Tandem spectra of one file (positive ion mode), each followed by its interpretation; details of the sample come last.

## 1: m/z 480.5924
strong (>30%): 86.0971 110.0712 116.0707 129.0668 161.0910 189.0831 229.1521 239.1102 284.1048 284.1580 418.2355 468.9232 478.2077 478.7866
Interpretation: Fragments with one fitting formula: 116.0707 C5H10NO2+, 110.0712 C5H8N3+, 86.0971 C5H12N+. Often a marker: 110.0712 (histidine immonium), 86.0971 (leucine or isoleucine immonium); isomers are possible. RT 2.8 min.

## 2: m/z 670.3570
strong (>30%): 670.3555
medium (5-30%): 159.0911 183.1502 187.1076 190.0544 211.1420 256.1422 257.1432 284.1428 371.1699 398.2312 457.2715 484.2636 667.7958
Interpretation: Fragments with one fitting formula: 159.0911 C10H11N2+. Often a marker: 159.0911 (tryptophan immonium); isomers are possible. RT 3.1 min.

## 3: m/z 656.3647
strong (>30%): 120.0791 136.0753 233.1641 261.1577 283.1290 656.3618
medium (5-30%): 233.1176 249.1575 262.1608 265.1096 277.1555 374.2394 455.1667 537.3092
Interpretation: Best ion formula, uncertain: C34H50N5O8+. Confidence 0.80. RT 3.6 min.
Possible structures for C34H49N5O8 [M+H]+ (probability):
  CC(C)CC(N)C(=O)NC(Cc1ccccc1)C(=O)NC(CC(C)C)C(=O)NC(C(=O)NC(Cc1ccc(O)cc1)C(=O)O)C(C)O (in silico), p=6%
  CCC(C)C(NC(=O)C(CCCCN)NC(=O)c1cc(O)ccc1O)C(=O)NC(Cc1ccccc1)C(=O)NC(CC(C)C)C(=O)O, p=4%
  other, p=90%
Fragment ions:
  656.3618 = C34H50N5O8+ (precursor)
  537.3092 = C30H41N4O5+
  455.1667 = C23H25N3O7+•
  374.2394 = C16H32N5O5+
  283.1290 = C13H19N2O5+
  277.1555 = C15H21N2O3+
  233.1641 = C14H21N2O+
  233.1176 = C14H17O3+
  136.0753 = C8H10NO+

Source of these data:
Source: Mus musculus
Instrument: maXis
Preparation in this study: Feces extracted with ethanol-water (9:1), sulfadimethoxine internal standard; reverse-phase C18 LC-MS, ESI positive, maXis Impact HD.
Health: NASH, obesity, HCC
Time: 11 months
Genotype: wild type
Strain: C57Bl/6
Treatment: high-fat diet
Extract: ethanol-water (9:1)
Method: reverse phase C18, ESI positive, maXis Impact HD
Material: feces
Antibiotics: none
Study: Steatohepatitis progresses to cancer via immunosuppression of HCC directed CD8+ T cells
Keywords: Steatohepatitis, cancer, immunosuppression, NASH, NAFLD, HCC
